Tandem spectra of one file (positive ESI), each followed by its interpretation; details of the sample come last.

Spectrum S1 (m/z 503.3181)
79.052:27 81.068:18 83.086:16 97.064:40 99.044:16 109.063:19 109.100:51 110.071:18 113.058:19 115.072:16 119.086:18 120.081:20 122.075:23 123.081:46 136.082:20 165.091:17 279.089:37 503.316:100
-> By mass alone: 123.081 C8H11O+, 120.081 C8H10N+, 83.086 C6H11+. Possible markers: 120.081 (phenylalanine immonium). Retention 2.6 min.

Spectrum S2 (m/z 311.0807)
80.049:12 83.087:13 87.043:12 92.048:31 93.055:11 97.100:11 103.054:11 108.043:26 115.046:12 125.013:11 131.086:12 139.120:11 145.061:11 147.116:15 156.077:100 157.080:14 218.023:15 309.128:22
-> [M+H]+ of C12H14N4O4S, probably Sulfadimethoxine, COc1cc(NS(=O)(=O)c2ccc(N)cc2)nc(OC)n1. Retention 8.3 min.
Candidates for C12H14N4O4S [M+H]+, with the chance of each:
  0.75 Sulfadimethoxine, COc1cc(NS(=O)(=O)c2ccc(N)cc2)nc(OC)n1
  0.09 Sulfadoxine, COc1ncnc(NS(=O)(=O)c2ccc(N)cc2)c1OC
  0.09 sulphamoprine, COc1cc(OC)nc(NS(=O)(=O)c2ccc(N)cc2)n1
  0.07 other
Annotated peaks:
  80.049 C5H6N+
  87.043 C4H7O2+
  92.048 C6H6N+ (*c1ccc(N)cc1)
  93.055 C3H9O3+
  103.054 C8H7+
  108.043 C6H6NO+
  131.086 C10H11+
  145.061 C5H9N2O3+
  156.077 C6H10N3O2+ (*Nc1cc(OC)nc(OC)n1)
  218.023 C6H8N3O4S+ (*S(=O)(=O)Nc1cc(OC)nc(OC)n1)

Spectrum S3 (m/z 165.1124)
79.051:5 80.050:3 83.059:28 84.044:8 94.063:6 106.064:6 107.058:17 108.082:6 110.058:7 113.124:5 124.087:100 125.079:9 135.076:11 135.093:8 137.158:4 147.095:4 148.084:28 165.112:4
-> Tentative composition C8H13N4+. This scan alone may not settle the call. Retention 8.6 min.
Annotated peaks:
  83.059 C4H7N2+ (loss of C4H6N2)
  94.063 C6H8N+ (loss of C2H5N3)
  106.064 C7H8N+ (loss of CH5N3)
  124.087 C6H10N3+ (loss of C2H3N)
  165.112 C8H13N4+ (precursor)

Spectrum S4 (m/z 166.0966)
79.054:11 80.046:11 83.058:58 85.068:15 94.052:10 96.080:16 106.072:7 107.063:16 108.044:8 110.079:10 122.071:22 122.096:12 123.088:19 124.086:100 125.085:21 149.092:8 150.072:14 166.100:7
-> The ion is C8H12N3O+. This scan alone may not settle the call. Retention 7.2 min.

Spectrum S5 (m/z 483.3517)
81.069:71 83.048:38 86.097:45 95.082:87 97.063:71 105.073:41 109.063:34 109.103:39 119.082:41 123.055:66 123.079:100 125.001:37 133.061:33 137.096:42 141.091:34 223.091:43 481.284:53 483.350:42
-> By mass alone: 86.097 C5H12N+. Retention 2.6 min.

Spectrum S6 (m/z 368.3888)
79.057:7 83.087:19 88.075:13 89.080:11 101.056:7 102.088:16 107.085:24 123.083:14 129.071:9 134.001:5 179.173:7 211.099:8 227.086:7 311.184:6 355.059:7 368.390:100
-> By mass alone: 107.085 C8H11+, 88.075 C4H10NO+. Retention 5.7 min.

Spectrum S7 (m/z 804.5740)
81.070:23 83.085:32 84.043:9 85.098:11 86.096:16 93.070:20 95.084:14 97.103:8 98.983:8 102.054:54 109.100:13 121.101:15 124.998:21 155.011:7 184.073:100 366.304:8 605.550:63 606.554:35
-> Tentative composition C43H83NO10P+. Retention 3.4 min.
Candidates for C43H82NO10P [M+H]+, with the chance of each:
  0.15 CCCCCCCCC=CCCCCCCCC(=O)OC(COC(=O)CCCCCCCCCCCCCCCCC)COP(=O)(O)OCCNCC(=O)O
  0.85 other
Annotated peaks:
  81.070 C6H9+
  83.085 C6H11+
  84.043 C4H6NO+
  86.096 C5H12N+
  93.070 C7H9+
  95.084 C7H11+
  98.983 H4O4P+
  102.054 C4H8NO2+
  109.100 C8H13+
  121.101 C9H13+
  124.998 C2H6O4P+
  184.073 C5H15NO4P+
  605.550 C39H73O4+

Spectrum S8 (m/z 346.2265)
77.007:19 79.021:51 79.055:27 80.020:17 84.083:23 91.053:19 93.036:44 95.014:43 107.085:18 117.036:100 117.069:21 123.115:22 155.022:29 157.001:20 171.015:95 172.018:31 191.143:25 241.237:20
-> By mass alone: 79.055 C6H7+. Retention 2.6 min.

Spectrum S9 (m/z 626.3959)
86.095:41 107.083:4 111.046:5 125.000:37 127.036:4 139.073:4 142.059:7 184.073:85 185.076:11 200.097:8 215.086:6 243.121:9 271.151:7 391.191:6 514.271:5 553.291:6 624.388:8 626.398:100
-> Tentatively the lipid PC 22:1;O2 (C30H58NO10P, [M+H]+). What was isolated is the M+2 isotope of that ion. Retention 3.1 min.

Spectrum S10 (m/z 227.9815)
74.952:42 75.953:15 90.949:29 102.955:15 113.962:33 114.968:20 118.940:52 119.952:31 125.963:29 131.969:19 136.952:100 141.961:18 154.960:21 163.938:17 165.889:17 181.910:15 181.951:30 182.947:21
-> Reads as inorganic or metal-containing ion. This scan alone may not settle the call. Retention 0.2 min.

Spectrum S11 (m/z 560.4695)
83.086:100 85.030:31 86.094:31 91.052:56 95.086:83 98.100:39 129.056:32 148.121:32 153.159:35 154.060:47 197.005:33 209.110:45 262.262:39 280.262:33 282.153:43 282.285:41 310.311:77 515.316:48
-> By mass alone: 95.086 C7H11+, 83.086 C6H11+. Retention 6.5 min.

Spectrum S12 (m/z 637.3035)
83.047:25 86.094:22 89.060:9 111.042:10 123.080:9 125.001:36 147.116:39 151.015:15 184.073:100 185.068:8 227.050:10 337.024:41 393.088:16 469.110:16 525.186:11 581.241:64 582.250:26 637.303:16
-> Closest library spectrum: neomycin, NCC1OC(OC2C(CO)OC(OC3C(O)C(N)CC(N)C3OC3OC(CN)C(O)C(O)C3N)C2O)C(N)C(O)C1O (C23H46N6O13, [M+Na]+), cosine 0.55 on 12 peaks; too weak to name it. Precursor loses C4H8 to 581.241. By mass alone: 89.060 C4H9O2+, 86.094 C5H12N+. Retention 4.3 min.

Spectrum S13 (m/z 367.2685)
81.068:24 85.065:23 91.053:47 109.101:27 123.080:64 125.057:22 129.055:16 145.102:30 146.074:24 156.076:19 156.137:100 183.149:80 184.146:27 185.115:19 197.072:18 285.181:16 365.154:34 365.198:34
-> By mass alone: 109.101 C8H13+. Retention 2.5 min.

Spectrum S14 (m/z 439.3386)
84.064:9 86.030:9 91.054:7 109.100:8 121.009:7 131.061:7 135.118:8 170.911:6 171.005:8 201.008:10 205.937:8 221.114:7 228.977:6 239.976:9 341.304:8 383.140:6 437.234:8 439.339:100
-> The ion is C24H48NaO5+. This ion alone may not settle the call. Retention 3.8 min.

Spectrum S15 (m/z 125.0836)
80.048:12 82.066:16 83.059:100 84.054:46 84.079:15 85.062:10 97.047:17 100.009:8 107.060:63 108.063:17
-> Unassigned. Retention 6.4 min.

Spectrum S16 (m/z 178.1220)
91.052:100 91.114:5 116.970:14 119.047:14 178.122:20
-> Tentative composition C11H16NO+. Some main peaks are unassigned, so the spectrum may be mixed. Retention 3.6 min.

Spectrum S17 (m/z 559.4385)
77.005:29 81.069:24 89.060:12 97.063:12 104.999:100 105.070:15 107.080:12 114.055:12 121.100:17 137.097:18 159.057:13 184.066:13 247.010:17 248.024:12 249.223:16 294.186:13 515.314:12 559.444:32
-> By mass alone: 114.055 C5H8NO2+, 105.070 C8H9+, 89.060 C4H9O2+. Retention 6.0 min.

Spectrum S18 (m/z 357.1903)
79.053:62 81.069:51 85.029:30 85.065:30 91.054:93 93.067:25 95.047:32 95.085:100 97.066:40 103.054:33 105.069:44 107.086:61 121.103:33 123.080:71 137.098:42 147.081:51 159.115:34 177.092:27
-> Tentative composition C18H29O7+. Retention 2.6 min.
Annotated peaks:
  79.053 C6H7+
  81.069 C6H9+
  85.029 C4H5O2+
  85.065 C5H9O+
  91.054 C7H7+
  95.047 C6H7O+
  95.085 C7H11+
  103.054 C8H7+
  105.069 C8H9+
  107.086 C8H11+
  123.080 C8H11O+
  147.081 C10H11O+
  159.115 C12H15+
  177.092 C11H13O2+

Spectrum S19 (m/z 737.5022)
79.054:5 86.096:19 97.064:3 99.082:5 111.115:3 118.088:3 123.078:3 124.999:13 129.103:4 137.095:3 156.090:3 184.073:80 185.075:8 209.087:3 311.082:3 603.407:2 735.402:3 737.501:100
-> By mass alone: 86.096 C5H12N+, 79.054 C6H7+. Retention 2.9 min.

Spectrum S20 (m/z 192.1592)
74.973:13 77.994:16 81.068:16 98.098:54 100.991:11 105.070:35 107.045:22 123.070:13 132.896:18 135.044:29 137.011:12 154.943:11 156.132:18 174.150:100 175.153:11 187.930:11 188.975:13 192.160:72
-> C9H22NO3+; most likely C9H21NO3 as [M+H]+. No structure assigned. Retention 0.3 min.

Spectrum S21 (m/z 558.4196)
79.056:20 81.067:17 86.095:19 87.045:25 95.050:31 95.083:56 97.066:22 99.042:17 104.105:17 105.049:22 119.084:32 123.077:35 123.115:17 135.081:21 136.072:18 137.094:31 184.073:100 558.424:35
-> By mass alone: 87.045 C4H7O2+, 86.095 C5H12N+. Retention 2.7 min.

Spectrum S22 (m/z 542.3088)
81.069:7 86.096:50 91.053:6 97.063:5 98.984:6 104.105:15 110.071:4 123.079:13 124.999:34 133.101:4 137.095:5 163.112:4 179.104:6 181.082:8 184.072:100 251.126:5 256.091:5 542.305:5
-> By mass alone: 104.105 C5H14NO+, 86.096 C5H12N+. Retention 2.7 min.

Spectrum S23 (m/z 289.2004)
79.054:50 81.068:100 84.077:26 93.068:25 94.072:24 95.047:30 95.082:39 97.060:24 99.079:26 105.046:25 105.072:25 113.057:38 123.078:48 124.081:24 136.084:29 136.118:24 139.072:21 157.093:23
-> Candidate ion formulas, none certain: C15H29O5+ (35% of fragment height). Retention 2.4 min.

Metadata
Species: Mus musculus
Acquired on: maXis
Title: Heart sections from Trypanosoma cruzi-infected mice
